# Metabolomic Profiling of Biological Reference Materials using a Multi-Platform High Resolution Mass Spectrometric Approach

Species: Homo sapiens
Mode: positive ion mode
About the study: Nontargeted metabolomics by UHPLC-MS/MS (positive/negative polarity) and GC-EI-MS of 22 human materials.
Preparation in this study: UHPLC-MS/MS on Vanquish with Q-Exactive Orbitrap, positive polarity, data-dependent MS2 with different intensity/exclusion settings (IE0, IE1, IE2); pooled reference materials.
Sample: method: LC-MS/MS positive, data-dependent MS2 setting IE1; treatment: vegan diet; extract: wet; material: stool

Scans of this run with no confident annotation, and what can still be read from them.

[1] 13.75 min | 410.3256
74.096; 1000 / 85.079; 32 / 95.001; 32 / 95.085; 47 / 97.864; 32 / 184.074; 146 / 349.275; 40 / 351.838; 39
Candidate ion formulas, none certain: C24H44NO4+ 0.80. Assuming C24H44NO4+: assigned ions: 95.085 C7H11+, 74.096 C4H12N+. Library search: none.

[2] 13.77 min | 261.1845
57.070; 14 / 69.070; 26 / 81.070; 40 = C6H9+ (loss of C11H16O2) / 92.080; 17 / 95.085; 58 = C7H11+ (loss of C10H14O2) / 99.081; 21 / 103.054; 16 / 107.085; 26 / 119.086; 19 / 121.101; 20 / 131.049; 118 = C9H7O+ (loss of C8H18O) / 133.065; 17 / 135.117; 29 / 137.060; 242 = C8H9O2+ (loss of C9H16) / 137.133; 16 / 145.065; 97 = C10H9O+ (loss of C7H16O) / 145.101; 23 / 147.081; 18 / 149.133; 19 / 151.075; 23 / 159.081; 33 = C11H11O+ (loss of C6H14O) / 163.075; 806 = C10H11O2+ (loss of C7H14) / 173.096; 52 = C12H13O+ (loss of C5H12O) / 175.038; 32 / 176.042; 53 / 177.091; 611 = C11H13O2+ (loss of C6H12) / 187.111; 17 / 187.149; 15 / 191.106; 87 = C12H15O2+ (loss of C5H10) / 197.940; 15 / 201.127; 21 / 211.900; 15 / 229.159; 75 = C16H21O+ (loss of CH4O) / 243.174; 33 = C17H23O+ (loss of H2O) / 243.210; 33 / 261.185; 1000 = C17H25O2+ (precursor)
[M+H-H2O]+ of C17H26O3; best candidate, uncertain: Paradol, CCCCCCCC(=O)CCc1ccc(O)c(OC)c1. Likely class: Phenols.
Ranked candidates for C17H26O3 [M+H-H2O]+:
  Paradol, CCCCCCCC(=O)CCc1ccc(O)c(OC)c1 (63%)
  other (37%)

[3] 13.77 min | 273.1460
62.982; 59 / 69.070; 21 = C5H9+ / 81.070; 50 = C6H9+ (loss of C9H13NaO3) / 91.054; 20 = C7H7+ (loss of C8H15NaO3) / 92.078; 20 / 93.070; 27 = C7H9+ (loss of C8H13NaO3) / 95.049; 30 = C6H7O+ (loss of C9H15NaO2) / 95.086; 63 = C7H11+ (loss of C8H11NaO3) / 105.070; 24 = C8H9+ (loss of C7H13NaO3) / 107.086; 25 = C8H11+ (loss of C7H11NaO3) / 109.101; 42 = C8H13+ (loss of C7H9NaO3) / 119.086; 50 = C9H11+ (loss of C6H11NaO3) / 121.064; 20 = C8H9O+ (loss of C7H13NaO2) / 121.101; 20 = C9H13+ (loss of C6H9NaO3) / 123.117; 46 = C9H15+ (loss of C6H7NaO3) / 131.086; 39 = C10H11+ (loss of C5H11NaO3) / 133.101; 29 = C10H13+ (loss of C5H9NaO3) / 135.117; 135 = C10H15+ (loss of C5H7NaO3) / 145.101; 43 = C11H13+ (loss of C4H9NaO3) / 147.116; 40 = C11H15+ (loss of C4H7NaO3) / 149.133; 35 = C11H17+ (loss of C4H5NaO3) / 157.101; 38 = C12H13+ (loss of C3H9NaO3) / 159.117; 59 = C12H15+ (loss of C3H7NaO3) / 161.132; 41 = C12H17+ (loss of C3H5NaO3) / 171.116; 26 = C13H15+ (loss of C2H7NaO3) / 173.133; 25 = C13H17+ (loss of C2H5NaO3) / 195.120; 48 / 199.149; 24 = C15H19+ (loss of H3NaO3) / 201.055; 37 / 202.058; 73 / 213.163; 33 / 227.180; 34 / 245.192; 23 / 255.174; 41 / 255.210; 156 / 273.146; 1000 = C15H22NaO3+ (precursor)
Best ion formula, uncertain: C15H22NaO3+. Another ion of the same compound would help confirm this.

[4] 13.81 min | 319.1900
81.070; 102 = C6H9+ / 93.070; 70 = C7H9+ / 95.086; 116 = C7H11+ / 97.101; 75 = C7H13+ / 107.086; 104 = C8H11+ / 109.101; 79 = C8H13+ / 119.086; 65 = C9H11+ / 121.101; 75 = C9H13+ (loss of C10H14O4) / 125.096; 65 = C8H13O+ (loss of C11H14O3) / 133.101; 85 = C10H13+ (loss of C9H14O4) / 135.117; 100 = C10H15+ (loss of C9H12O4) / 137.060; 87 = C8H9O2+ (loss of C11H18O2) / 145.101; 105 = C11H13+ (loss of C8H14O4) / 149.096; 135 = C10H13O+ (loss of C9H14O3) / 161.133; 83 = C12H17+ (loss of C7H10O4) / 163.111; 126 = C11H15O+ (loss of C8H12O3) / 165.091; 1000 = C10H13O2+ (loss of C9H14O2) / 175.112; 90 = C12H15O+ (loss of C7H12O3) / 177.090; 116 = C11H13O2+ (loss of C8H14O2) / 189.091; 89 = C12H13O2+ (loss of C7H14O2) / 191.107; 68 = C12H15O2+ (loss of C7H12O2) / 203.106; 238 = C13H15O2+ (loss of C6H12O2) / 205.122; 64 = C13H17O2+ (loss of C6H10O2) / 206.053; 92 / 219.137; 67 = C14H19O2+ (loss of C5H8O2) / 255.174; 92 = C18H23O+ (loss of CH2O2 + H2O) / 255.211; 65 / 273.153; 83 / 273.185; 107 = C18H25O2+ (loss of CH2O2) / 273.221; 73 / 283.169; 309 = C19H23O2+ (loss of 2 H2O) / 283.205; 170 / 291.160; 84 = C17H23O4+ (loss of C2H4) / 301.180; 465 = C19H25O3+ (loss of H2O) / 301.216; 596 / 319.189; 191 = C19H27O4+ (precursor)
Ion C19H27O4+, likely [M+H]+ of C19H26O4; structure open.
Ranked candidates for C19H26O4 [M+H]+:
  Cc1c(C)c2c(c(C)c1O)C=CC(C)(CCCC(C)C(=O)O)O2 (in silico) (12%)
  other (88%)

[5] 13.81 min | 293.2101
55.055; 87 = C4H7+ / 67.054; 98 = C5H7+ / 69.033; 63 = C4H5O+ / 69.070; 112 = C5H9+ / 81.070; 168 = C6H9+ / 83.049; 86 = C5H7O+ / 93.070; 103 = C7H9+ / 95.086; 179 = C7H11+ (loss of C11H18O3) / 97.101; 77 = C7H13+ (loss of C11H16O3) / 105.070; 89 = C8H9+ (loss of C10H20O3) / 107.085; 196 = C8H11+ (loss of C10H18O3) / 109.101; 114 = C8H13+ (loss of C10H16O3) / 111.044; 116 = C6H7O2+ (loss of C12H22O) / 119.049; 514 = C8H7O+ (loss of C10H22O2) / 119.085; 83 = C9H11+ (loss of C9H18O3) / 121.101; 118 = C9H13+ (loss of C9H16O3) / 123.044; 87 = C7H7O2+ (loss of C11H22O) / 125.096; 80 = C8H13O+ (loss of C10H16O2) / 131.085; 66 = C10H11+ (loss of C8H18O3) / 133.101; 127 = C10H13+ (loss of C8H16O3) / 135.117; 104 = C10H15+ (loss of C8H14O3) / 137.096; 74 = C9H13O+ (loss of C9H16O2) / 145.028; 63 / 145.101; 73 = C11H13+ (loss of C7H16O3) / 147.117; 135 = C11H15+ (loss of C7H14O3) / 149.096; 124 = C10H13O+ (loss of C8H16O2) / 151.112; 136 = C10H15O+ (loss of C8H14O2) / 163.112; 64 = C11H15O+ (loss of C7H14O2) / 167.106; 72 = C10H15O2+ (loss of C8H14O) / 177.055; 465 / 247.170; 110 = C16H23O2+ (loss of C2H6O) / 257.153; 83 / 257.190; 93 = C18H25O+ (loss of 2 H2O) / 275.164; 349 / 275.200; 494 = C18H27O2+ (loss of H2O) / 293.211; 1000 = C18H29O3+ (precursor)
Best ion formula, uncertain: C18H29O3+.

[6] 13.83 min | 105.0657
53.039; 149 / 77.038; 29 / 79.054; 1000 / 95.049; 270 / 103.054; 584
No formula scored well. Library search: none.

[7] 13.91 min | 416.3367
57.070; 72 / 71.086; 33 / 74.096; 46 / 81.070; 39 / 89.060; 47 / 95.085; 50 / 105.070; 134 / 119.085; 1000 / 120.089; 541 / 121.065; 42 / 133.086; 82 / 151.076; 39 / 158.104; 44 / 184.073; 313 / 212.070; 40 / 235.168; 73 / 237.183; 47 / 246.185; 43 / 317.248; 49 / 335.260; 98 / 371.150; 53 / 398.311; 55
By mass alone: 133.086 C6H13O3+, 119.085 C9H11+, 105.070 C8H9+, 95.085 C7H11+, 57.070 C4H9+. No formula scored well. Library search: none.

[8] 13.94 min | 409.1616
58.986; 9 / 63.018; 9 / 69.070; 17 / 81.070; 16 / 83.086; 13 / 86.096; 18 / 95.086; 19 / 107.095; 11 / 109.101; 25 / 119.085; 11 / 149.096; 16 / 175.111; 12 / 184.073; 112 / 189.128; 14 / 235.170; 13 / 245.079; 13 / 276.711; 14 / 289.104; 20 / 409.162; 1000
By mass alone: 149.096 C10H13O+, 119.085 C9H11+, 109.101 C8H13+, 95.086 C7H11+, 86.096 C5H12N+, 83.086 C6H11+, 81.070 C6H9+, 69.070 C5H9+. No formula scored well. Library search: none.
